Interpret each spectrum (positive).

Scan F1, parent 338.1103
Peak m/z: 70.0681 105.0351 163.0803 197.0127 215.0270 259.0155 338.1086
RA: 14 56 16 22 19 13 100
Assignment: Tentative composition C18H18NaO5+. The selected precursor is its M+1 isotope peak. tR 3.2 min.

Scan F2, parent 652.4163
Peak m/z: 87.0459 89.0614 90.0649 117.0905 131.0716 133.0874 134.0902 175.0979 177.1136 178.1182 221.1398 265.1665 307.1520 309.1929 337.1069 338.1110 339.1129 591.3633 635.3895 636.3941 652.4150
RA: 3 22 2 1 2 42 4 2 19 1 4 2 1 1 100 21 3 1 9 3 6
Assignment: Tentative composition C28H62NO15+. tR 3.5 min.

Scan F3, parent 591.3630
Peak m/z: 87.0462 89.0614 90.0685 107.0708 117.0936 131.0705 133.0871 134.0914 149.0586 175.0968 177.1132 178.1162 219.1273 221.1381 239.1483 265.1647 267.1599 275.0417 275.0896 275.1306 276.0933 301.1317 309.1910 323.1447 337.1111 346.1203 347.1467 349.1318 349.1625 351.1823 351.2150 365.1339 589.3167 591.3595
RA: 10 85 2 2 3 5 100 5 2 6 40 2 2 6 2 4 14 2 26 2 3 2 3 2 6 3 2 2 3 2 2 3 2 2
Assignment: [M+H]+ of C26H54O14; best candidate, uncertain: HO-PEG13-OH, OCCOCCOCCOCCOCCOCCOCCOCCOCCOCCOCCOCCOCCO. This scan alone may not settle the call. Estimated probability 0.53. tR 3.4 min.
Assigned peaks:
  591.3595 C26H55O14+ precursor
  267.1599 C15H23O4+
  221.1381 C10H21O5+
  177.1132 C8H17O4+
  175.0968 C8H15O4+
  133.0871 C6H13O3+
  131.0705 C6H11O3+
  89.0614 C4H9O2+
  87.0462 C4H7O2+
Ranked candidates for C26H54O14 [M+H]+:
  HO-PEG13-OH, OCCOCCOCCOCCOCCOCCOCCOCCOCCOCCOCCOCCOCCO (53%)
  none of these (47%)

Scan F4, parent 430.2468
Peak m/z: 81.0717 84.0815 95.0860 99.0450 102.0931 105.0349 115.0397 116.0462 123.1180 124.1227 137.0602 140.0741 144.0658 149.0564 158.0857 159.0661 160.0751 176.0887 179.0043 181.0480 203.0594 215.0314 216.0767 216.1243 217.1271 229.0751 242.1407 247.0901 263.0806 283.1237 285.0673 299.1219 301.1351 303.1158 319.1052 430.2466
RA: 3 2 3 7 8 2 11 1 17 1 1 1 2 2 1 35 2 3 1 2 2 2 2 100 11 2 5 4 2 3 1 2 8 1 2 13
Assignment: Likely COC(=O)CCC(=O)OCCN1C(C)(C)CC(OC(=O)CCC(=O)OC)CC1(C)C (C21H35NO8, [M+H]+). Likely class: Carboxylic acids and derivatives. Estimated probability 0.77. tR 3.4 min.
Assigned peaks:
  430.2466 C21H36NO8+ precursor
  242.1407 C12H20NO4+
  216.1243 C10H18NO4+
  159.0661 C7H11O4+ (*CCOC(=O)CCC(=O)OC)
  123.1180 C9H15+
  115.0397 C5H7O3+ (*C(=O)CCC(=O)OC)
  102.0931 C5H12NO+
  99.0450 C5H7O2+
Ranked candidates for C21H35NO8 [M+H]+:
  COC(=O)CCC(=O)OCCN1C(C)(C)CC(OC(=O)CCC(=O)OC)CC1(C)C (77%)
  none of these (23%)

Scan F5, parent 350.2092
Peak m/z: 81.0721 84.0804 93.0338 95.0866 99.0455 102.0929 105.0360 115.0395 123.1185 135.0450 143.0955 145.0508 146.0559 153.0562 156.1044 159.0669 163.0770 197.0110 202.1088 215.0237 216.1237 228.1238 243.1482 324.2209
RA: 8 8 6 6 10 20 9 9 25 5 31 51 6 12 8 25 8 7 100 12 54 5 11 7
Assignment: Tentatively Ile-Ala-Phe, CCC(C)C(N)C(=O)NC(C)C(=O)NC(Cc1ccccc1)C(=O)O or a related isomer (C18H27N3O4, [M+H]+). Likely class: Polypeptides. This scan alone may not settle the call. Estimated probability 0.59. tR 3.2 min.
Assigned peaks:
  243.1482 C15H19N2O+
  228.1238 C11H18NO4+
  216.1237 C10H18NO4+
  202.1088 C9H16NO4+
  163.0770 C10H11O2+
  159.0669 C7H11O4+
  156.1044 C8H14NO2+
  153.0562 C8H9O3+
  145.0508 C6H9O4+
  135.0450 C8H7O2+
  123.1185 C9H15+
  115.0395 C5H7O3+
  102.0929 C5H12NO+
  99.0455 C5H7O2+
  95.0866 C7H11+
  93.0338 C6H5O+
  84.0804 C5H10N+
  81.0721 C6H9+
Ranked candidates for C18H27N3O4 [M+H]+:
  Ile-Ala-Phe, CCC(C)C(N)C(=O)NC(C)C(=O)NC(Cc1ccccc1)C(=O)O (59%)
  Leu-Ala-Phe, CC(C)CC(N)C(=O)NC(C)C(=O)NC(Cc1ccccc1)C(=O)O (5%)
  none of these (36%)

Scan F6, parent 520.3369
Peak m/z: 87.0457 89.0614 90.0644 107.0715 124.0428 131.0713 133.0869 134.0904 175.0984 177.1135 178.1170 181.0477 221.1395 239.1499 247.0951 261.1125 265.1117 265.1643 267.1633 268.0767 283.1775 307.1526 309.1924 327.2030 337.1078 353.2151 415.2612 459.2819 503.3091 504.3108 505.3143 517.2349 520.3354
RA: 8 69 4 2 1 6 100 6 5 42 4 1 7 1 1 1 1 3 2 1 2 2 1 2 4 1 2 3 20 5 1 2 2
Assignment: Likely undecaethylene glycol, OCCOCCOCCOCCOCCOCCOCCOCCOCCOCCOCCO (C22H46O12, [M+NH4]+). Likely class: Organooxygen compounds. Estimated probability 0.85. tR 3.2 min.
Assigned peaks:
  520.3354 C22H50NO12+ precursor
  503.3091 C22H47O12+ (NH3 lost)
  221.1395 C10H21O5+ (*CCOCCOCCOCCOCCO)
  177.1135 C8H17O4+ (*CCOCCOCCOCCO)
  175.0984 C8H15O4+
  133.0869 C6H13O3+ (*CCOCCOCCO)
  131.0713 C6H11O3+
  89.0614 C4H9O2+ (*CCOCCO)
  87.0457 C4H7O2+
Ranked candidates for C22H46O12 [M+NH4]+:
  undecaethylene glycol, OCCOCCOCCOCCOCCOCCOCCOCCOCCOCCOCCO (85%)
  none of these (15%)

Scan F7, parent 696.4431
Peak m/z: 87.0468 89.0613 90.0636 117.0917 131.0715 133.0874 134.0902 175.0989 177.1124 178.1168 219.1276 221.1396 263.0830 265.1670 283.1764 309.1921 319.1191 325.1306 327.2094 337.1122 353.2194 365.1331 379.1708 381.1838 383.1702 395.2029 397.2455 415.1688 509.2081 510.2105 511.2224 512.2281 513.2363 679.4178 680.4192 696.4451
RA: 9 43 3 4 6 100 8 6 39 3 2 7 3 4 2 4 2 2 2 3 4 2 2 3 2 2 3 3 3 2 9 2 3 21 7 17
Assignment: [M+NH4]+ of C30H62O16; best candidate, uncertain: HO-PEG15-OH, OCCOCCOCCOCCOCCOCCOCCOCCOCCOCCOCCOCCOCCOCCOCCO. This scan alone may not settle the call. Estimated probability 0.67. tR 3.5 min.
Assigned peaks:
  696.4451 C30H66NO16+ precursor
  679.4178 C30H63O16+ (NH3 lost)
  511.2224 C18H39O16+
  221.1396 C10H21O5+
  177.1124 C8H17O4+
  175.0989 C8H15O4+
  133.0874 C6H13O3+
  131.0715 C6H11O3+
  89.0613 C4H9O2+
Ranked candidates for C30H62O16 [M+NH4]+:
  HO-PEG15-OH, OCCOCCOCCOCCOCCOCCOCCOCCOCCOCCOCCOCCOCCOCCOCCO (67%)
  none of these (33%)

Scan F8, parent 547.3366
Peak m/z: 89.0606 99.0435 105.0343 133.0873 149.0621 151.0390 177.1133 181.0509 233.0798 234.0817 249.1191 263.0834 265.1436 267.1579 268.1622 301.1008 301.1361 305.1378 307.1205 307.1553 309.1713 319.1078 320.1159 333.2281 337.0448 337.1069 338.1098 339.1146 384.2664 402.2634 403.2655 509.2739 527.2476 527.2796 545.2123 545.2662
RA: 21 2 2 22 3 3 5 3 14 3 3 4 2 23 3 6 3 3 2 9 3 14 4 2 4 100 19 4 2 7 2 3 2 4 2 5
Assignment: Composition C24H51O13+; not identified further. Much of the strong signal is not assigned to this ion. tR 3.3 min.

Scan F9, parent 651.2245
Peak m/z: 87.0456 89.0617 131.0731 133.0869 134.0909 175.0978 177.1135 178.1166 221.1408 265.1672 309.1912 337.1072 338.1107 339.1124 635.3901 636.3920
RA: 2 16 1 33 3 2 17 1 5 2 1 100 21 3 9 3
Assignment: Tentative composition C36H36NaO10+. Estimated probability 0.83. tR 3.4 min.

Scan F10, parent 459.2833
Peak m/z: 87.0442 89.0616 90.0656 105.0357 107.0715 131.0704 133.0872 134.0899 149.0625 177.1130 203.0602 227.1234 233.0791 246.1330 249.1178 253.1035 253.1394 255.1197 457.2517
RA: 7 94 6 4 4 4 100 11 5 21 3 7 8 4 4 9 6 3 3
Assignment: Likely decaethylene glycol, OCCOCCOCCOCCOCCOCCOCCOCCOCCOCCO (C20H42O11, [M+H]+). Likely class: Organooxygen compounds. Estimated probability 0.86. tR 3.1 min.
Assigned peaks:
  233.0791 C13H13O4+
  177.1130 C8H17O4+ (*CCOCCOCCOCCO)
  133.0872 C6H13O3+ (*CCOCCOCCO)
  105.0357 C7H5O+
  89.0616 C4H9O2+ (*CCOCCO)
  87.0442 C4H7O2+
Ranked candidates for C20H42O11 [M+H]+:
  decaethylene glycol, OCCOCCOCCOCCOCCOCCOCCOCCOCCOCCO (86%)
  none of these (14%)

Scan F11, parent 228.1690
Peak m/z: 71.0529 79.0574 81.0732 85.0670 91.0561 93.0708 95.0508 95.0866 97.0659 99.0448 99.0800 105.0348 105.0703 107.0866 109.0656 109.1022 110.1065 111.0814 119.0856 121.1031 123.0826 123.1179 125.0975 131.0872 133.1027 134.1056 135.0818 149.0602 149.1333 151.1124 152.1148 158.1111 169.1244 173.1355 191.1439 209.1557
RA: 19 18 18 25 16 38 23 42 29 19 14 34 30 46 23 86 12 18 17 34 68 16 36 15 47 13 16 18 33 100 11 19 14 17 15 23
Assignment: C13H23O3+; most likely C13H22O3 as [M+H]+. No structure assigned. The selected precursor is its M+1 isotope peak. Estimated probability 0.74. tR 3.4 min.

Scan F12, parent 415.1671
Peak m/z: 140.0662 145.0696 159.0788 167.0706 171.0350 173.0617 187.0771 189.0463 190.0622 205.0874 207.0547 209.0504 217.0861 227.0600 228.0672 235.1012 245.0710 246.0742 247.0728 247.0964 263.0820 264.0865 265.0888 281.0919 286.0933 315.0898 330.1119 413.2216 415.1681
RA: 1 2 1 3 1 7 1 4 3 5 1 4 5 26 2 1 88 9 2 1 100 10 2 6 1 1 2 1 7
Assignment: Tentative composition C30H23O2+. Possibly formed in the source. Much of the strong signal is not assigned to this ion. tR 3.5 min.

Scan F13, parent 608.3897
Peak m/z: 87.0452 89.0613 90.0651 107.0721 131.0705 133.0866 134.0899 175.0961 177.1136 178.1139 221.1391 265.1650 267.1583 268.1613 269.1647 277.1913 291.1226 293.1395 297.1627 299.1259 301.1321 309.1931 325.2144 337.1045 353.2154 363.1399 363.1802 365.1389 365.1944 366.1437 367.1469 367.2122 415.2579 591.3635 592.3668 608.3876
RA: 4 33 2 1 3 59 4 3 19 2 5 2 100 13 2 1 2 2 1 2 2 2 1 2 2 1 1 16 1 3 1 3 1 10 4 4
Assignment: Likely HO-PEG13-OH, OCCOCCOCCOCCOCCOCCOCCOCCOCCOCCOCCOCCOCCO (C26H54O14, [M+NH4]+). Likely class: Organooxygen compounds. Estimated probability 0.72. tR 3.4 min.
Assigned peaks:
  608.3876 C26H58NO14+ precursor
  591.3635 C26H55O14+ (NH3 lost)
  267.1583 C15H23O4+
  221.1391 C10H21O5+ (*CCOCCOCCOCCOCCO)
  177.1136 C8H17O4+ (*CCOCCOCCOCCO)
  133.0866 C6H13O3+ (*CCOCCOCCO)
  89.0613 C4H9O2+ (*CCOCCO)
Ranked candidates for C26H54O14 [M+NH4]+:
  HO-PEG13-OH, OCCOCCOCCOCCOCCOCCOCCOCCOCCOCCOCCOCCOCCO (72%)
  none of these (28%)

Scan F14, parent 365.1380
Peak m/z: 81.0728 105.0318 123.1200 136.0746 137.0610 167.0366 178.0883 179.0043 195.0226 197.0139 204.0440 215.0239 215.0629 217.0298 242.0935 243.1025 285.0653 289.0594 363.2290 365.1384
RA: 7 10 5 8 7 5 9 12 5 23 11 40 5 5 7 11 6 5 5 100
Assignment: Tentative composition C20H22NaO5+. This scan alone may not settle the call. tR 3.2 min.

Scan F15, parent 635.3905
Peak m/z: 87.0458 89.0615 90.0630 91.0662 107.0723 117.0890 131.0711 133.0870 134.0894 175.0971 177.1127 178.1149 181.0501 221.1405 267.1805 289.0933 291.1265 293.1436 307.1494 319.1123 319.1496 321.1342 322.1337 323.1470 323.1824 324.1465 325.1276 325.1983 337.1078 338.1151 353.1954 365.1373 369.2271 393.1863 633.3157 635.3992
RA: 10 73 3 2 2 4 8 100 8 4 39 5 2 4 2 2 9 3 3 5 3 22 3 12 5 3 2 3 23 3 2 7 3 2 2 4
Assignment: Likely HO-PEG14-OH, OCCOCCOCCOCCOCCOCCOCCOCCOCCOCCOCCOCCOCCOCCO (C28H58O15, [M+H]+). Likely class: Organooxygen compounds. Estimated probability 0.80. tR 3.5 min.
Assigned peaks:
  323.1824 C25H23+
  321.1342 C17H21O6+
  291.1265 C16H19O5+
  221.1405 C10H21O5+ (*CCOCCOCCOCCOCCO)
  177.1127 C8H17O4+ (*CCOCCOCCOCCO)
  175.0971 C8H15O4+
  133.0870 C6H13O3+ (*CCOCCOCCO)
  131.0711 C6H11O3+
  89.0615 C4H9O2+ (*CCOCCO)
  87.0458 C4H7O2+
Ranked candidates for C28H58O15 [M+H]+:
  HO-PEG14-OH, OCCOCCOCCOCCOCCOCCOCCOCCOCCOCCOCCOCCOCCOCCO (80%)
  none of these (20%)

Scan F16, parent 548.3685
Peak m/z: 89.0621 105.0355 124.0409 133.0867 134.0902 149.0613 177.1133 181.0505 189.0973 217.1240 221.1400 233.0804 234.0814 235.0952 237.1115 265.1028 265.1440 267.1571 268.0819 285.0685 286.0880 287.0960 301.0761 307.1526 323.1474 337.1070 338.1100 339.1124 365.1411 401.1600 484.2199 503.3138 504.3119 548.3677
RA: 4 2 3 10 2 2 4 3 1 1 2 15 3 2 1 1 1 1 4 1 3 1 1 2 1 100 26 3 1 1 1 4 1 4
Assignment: Composition C24H54NO12+; not identified further. This scan alone may not settle the call. Much of the strong signal is not assigned to this ion. tR 3.2 min.

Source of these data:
Source: Homo sapiens
Mass spectrometer: maXis
Preparation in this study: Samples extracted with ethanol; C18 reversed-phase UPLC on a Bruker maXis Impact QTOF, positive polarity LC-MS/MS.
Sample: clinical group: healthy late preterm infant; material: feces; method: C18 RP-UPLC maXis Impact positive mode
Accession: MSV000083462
